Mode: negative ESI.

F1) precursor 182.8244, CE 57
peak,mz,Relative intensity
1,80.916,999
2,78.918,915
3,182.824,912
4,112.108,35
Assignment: Likely inorganic or metal-containing ion. This scan alone may not settle the call. (p = 0.78). Retention time: 75 s.

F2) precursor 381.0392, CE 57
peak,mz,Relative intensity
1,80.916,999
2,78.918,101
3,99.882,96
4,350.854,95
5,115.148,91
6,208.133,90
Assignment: Likely inorganic or metal-containing ion. (p = 0.65). Retention time: 77 s.

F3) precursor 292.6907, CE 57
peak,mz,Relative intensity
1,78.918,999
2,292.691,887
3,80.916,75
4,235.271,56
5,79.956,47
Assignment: Likely inorganic or metal-containing ion. (p = 0.65). Retention time: 80 s.

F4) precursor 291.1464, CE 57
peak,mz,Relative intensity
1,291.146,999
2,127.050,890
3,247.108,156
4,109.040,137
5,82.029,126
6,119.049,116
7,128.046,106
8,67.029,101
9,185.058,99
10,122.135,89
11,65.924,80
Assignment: Candidate ion formulas, none certain: C14H19N4O3- 0.88. Top candidate: [M-H]- of C14H20N4O3. If C14H19N4O3-: fragment formulas: 247.108 C13H15N2O3-, 128.046 C4H6N3O2-, 127.050 C5H7N2O2-, 119.049 C8H7O-, 109.040 C5H5N2O-, 82.029 C4H4NO-, 67.029 C3H3N2-. Retention time: 139 s.

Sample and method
Instrument: Thermo Q Exactive HF hybrid Orbitrap
Preparation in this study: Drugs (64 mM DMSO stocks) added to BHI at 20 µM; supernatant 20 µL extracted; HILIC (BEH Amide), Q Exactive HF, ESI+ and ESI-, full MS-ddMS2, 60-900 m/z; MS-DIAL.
Material: bacterial growth medium
Run type: medium control
Treatment: Scopolaminehydrobromide
Dose: 20 µM
Medium: Brain Heart Infusion
Project: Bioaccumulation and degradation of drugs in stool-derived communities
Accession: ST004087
